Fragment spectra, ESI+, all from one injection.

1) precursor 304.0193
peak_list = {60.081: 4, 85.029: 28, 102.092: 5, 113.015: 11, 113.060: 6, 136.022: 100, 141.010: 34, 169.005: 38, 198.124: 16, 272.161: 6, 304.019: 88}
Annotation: By mass alone: 85.029 C4H5O2+. Eluted at 100 s.

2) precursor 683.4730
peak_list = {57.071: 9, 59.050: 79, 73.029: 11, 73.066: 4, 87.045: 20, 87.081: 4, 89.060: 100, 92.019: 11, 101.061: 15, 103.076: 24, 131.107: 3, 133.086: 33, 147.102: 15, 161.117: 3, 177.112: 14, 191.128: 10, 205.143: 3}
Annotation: By mass alone: 147.102 C7H15O3+, 133.086 C6H13O3+, 103.076 C5H11O2+, 101.061 C5H9O2+, 89.060 C4H9O2+, 87.045 C4H7O2+, 73.029 C3H5O2+. Eluted at 123 s.

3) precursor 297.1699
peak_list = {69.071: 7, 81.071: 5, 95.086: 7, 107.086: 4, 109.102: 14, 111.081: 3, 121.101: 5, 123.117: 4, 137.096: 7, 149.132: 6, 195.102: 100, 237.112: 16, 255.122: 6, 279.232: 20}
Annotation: Tentative composition C16H25O5+. Eluted at 143 s.
Assigned peaks: 69.071 = C5H9+; 81.071 = C6H9+; 95.086 = C7H11+; 109.102 = C8H13+ (loss of C8H12O5); 121.101 = C9H13+ (loss of C7H12O5); 123.117 = C9H15+ (loss of C7H10O5); 137.096 = C9H13O+ (loss of C7H12O4); 149.132 = C11H17+ (loss of C5H8O5); 195.102 = C11H15O3+ (loss of C5H10O2)

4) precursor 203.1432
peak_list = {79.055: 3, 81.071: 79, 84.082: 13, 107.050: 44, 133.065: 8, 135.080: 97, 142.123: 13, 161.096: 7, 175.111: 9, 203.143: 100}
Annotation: Mass differences fit C5H8 to 135.080. By mass alone: 135.080 C9H11O+, 107.050 C7H7O+, 81.071 C6H9+. Eluted at 260 s.

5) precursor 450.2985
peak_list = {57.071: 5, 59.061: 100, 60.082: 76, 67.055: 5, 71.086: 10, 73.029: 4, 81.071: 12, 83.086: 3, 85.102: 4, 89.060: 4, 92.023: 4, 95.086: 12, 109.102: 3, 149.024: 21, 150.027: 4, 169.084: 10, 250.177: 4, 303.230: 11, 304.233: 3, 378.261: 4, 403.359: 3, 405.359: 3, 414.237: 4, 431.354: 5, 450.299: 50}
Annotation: The ion is C27H41NNaO3+. Another ion of the same compound would help confirm this. Eluted at 346 s.
Assigned peaks: 57.071 = C4H9+; 60.082 = C3H10N+; 67.055 = C5H7+; 71.086 = C5H11+; 81.071 = C6H9+; 95.086 = C7H11+; 149.024 = C8H5O3+; 169.084 = C7H14NaO3+; 303.230 = C18H32NaO2+ (loss of C9H9NO); 450.299 = precursor

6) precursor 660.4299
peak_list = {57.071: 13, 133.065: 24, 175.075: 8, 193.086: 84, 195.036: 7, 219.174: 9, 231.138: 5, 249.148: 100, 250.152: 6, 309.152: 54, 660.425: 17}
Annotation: The ion is C38H62NO6S+. Class: Benzene and substituted derivatives. Eluted at 360 s.
Assigned peaks: 57.071 = C4H9+; 133.065 = C9H9O+; 175.075 = C11H11O2+; 193.086 = C11H13O3+; 219.174 = C15H23O+; 231.138 = C15H19O2+; 660.425 = precursor

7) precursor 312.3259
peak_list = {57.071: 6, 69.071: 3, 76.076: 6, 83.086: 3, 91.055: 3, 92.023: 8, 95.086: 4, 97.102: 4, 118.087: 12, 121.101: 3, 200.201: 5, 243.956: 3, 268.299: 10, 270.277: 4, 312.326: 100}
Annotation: Tentative composition C20H42NO+. Eluted at 373 s.

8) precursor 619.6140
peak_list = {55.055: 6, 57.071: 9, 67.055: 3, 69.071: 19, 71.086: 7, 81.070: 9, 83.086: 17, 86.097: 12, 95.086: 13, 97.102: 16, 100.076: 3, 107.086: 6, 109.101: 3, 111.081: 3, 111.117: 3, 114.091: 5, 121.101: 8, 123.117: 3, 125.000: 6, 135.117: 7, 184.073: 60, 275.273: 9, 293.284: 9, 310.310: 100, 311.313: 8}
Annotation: The ion at 310.310 would be the monomer if this is a proton-bound dimer. By mass alone: 135.117 C10H15+, 121.101 C9H13+, 114.091 C6H12NO+, 107.086 C8H11+, 97.102 C7H13+, 95.086 C7H11+, 86.097 C5H12N+, 83.086 C6H11+, 81.070 C6H9+, 71.086 C5H11+, 69.071 C5H9+. Eluted at 402 s.

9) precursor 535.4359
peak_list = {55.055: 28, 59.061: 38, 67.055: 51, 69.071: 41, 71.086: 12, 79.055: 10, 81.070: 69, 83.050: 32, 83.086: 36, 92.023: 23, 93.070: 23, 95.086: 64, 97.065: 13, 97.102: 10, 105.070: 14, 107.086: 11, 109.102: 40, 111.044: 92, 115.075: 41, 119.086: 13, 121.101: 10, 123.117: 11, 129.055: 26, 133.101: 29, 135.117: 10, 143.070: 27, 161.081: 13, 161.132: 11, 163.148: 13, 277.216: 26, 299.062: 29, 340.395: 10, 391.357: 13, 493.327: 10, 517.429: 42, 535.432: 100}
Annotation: By mass alone: 163.148 C12H19+, 143.070 C7H11O3+, 135.117 C10H15+, 133.101 C10H13+, 129.055 C6H9O3+, 123.117 C9H15+, 121.101 C9H13+, 119.086 C9H11+, 115.075 C6H11O2+, 111.044 C6H7O2+, 109.102 C8H13+, 107.086 C8H11+, 105.070 C8H9+, 97.102 C7H13+, 97.065 C6H9O+, 95.086 C7H11+, 93.070 C7H9+, 83.086 C6H11+, 83.050 C5H7O+, 81.070 C6H9+, 79.055 C6H7+, 71.086 C5H11+, 69.071 C5H9+, 67.055 C5H7+. Eluted at 405 s.

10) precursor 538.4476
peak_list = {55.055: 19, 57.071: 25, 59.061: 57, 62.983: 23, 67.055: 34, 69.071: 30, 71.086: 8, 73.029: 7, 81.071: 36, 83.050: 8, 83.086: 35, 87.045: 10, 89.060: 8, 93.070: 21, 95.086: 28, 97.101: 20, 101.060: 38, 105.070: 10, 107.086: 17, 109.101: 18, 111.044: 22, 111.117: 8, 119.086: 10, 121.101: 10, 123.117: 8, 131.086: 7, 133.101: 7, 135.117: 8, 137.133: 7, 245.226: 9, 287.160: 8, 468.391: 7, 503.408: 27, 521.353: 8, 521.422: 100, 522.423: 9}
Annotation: Tentative composition C32H60NO5+. A better scan would help confirm this. Eluted at 410 s.
Assigned peaks: 55.055 = C4H7+; 57.071 = C4H9+; 67.055 = C5H7+; 69.071 = C5H9+; 71.086 = C5H11+; 73.029 = C3H5O2+; 81.071 = C6H9+; 83.050 = C5H7O+; 83.086 = C6H11+; 87.045 = C4H7O2+; 93.070 = C7H9+; 95.086 = C7H11+; 97.101 = C7H13+; 101.060 = C5H9O2+; 105.070 = C8H9+; 107.086 = C8H11+; 109.101 = C8H13+; 111.044 = C6H7O2+; 111.117 = C8H15+; 119.086 = C9H11+; 121.101 = C9H13+; 123.117 = C9H15+; 131.086 = C10H11+; 133.101 = C10H13+; 135.117 = C10H15+; 137.133 = C10H17+; 245.226 = C18H29+; 521.422 = C32H57O5+ (loss of NH3)

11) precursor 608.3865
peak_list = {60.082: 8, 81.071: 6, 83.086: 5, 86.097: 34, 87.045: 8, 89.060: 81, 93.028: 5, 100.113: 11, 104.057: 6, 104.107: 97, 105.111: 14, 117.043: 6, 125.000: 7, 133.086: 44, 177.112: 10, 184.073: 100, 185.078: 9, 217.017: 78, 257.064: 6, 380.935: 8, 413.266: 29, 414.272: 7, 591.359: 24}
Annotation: By mass alone: 133.086 C6H13O3+, 104.107 C5H14NO+, 100.113 C6H14N+, 89.060 C4H9O2+, 87.045 C4H7O2+, 86.097 C5H12N+, 83.086 C6H11+, 81.071 C6H9+. Eluted at 494 s.

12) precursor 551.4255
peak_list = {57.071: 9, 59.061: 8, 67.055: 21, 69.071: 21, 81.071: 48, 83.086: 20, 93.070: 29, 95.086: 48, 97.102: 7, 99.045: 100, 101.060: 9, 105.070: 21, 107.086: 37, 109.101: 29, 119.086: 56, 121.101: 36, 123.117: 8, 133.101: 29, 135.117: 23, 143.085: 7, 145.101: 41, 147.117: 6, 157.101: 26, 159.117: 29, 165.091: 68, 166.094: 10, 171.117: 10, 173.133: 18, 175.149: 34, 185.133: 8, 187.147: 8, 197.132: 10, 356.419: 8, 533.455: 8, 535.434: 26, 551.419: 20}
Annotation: By mass alone: 173.133 C13H17+, 147.117 C11H15+, 143.085 C11H11+, 135.117 C10H15+, 133.101 C10H13+, 123.117 C9H15+, 121.101 C9H13+, 119.086 C9H11+, 109.101 C8H13+, 107.086 C8H11+, 105.070 C8H9+, 101.060 C5H9O2+, 99.045 C5H7O2+, 97.102 C7H13+, 95.086 C7H11+, 93.070 C7H9+, 83.086 C6H11+, 81.071 C6H9+, 69.071 C5H9+, 67.055 C5H7+, 59.061 C2H7N2+, 57.071 C4H9+. Eluted at 524 s.

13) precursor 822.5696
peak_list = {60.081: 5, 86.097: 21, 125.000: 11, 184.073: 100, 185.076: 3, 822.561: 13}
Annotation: By mass alone: 86.097 C5H12N+, 60.081 C3H10N+. Eluted at 555 s.

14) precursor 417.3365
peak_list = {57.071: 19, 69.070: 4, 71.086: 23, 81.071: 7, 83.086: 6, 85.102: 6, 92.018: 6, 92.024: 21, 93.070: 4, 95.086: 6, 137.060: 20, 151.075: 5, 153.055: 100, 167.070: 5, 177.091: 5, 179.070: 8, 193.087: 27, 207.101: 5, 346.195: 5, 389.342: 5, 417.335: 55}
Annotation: Ranked ion formulas (unconfirmed): C27H45O3+ (72% of fragment height). Assuming C27H45O3+: main product ions: 389.342 C26H45O2+, 193.087 C11H13O3+, 179.070 C10H11O3+, 177.091 C11H13O2+, 153.055 C8H9O3+, 151.075 C9H11O2+, 137.060 C8H9O2+, 95.086 C7H11+, 93.070 C7H9+, 85.102 C6H13+, 83.086 C6H11+, 81.071 C6H9+, 71.086 C5H11+, 69.070 C5H9+, 57.071 C4H9+. Eluted at 572 s.

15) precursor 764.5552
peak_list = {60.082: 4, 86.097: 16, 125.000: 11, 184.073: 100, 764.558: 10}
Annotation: Likely the lipid PC O-36:6 (C44H78NO7P, [M+H]+). Eluted at 714 s.
Assigned peaks: 60.082 = C3H10N+; 86.097 = C5H12N+; 125.000 = C2H6O4P+; 184.073 = C5H15NO4P+; 764.558 = precursor

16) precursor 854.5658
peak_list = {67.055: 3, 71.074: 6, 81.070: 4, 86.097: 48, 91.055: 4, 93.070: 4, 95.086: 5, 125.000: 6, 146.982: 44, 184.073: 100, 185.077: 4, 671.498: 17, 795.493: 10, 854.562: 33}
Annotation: Tentative composition C48H82NNaO8P+. Another ion of the same compound would help confirm this. Eluted at 720 s.
Assigned peaks: 86.097 = C5H12N+; 93.070 = C7H9+; 95.086 = C7H11+; 146.982 = C2H5NaO4P+; 854.562 = precursor

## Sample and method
Organism or sample type: Homo sapiens
Mass spectrometer: Q-Exactive MS
Study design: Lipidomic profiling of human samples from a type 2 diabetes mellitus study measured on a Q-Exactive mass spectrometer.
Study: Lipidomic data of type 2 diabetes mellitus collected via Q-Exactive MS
Keywords: metabolomics
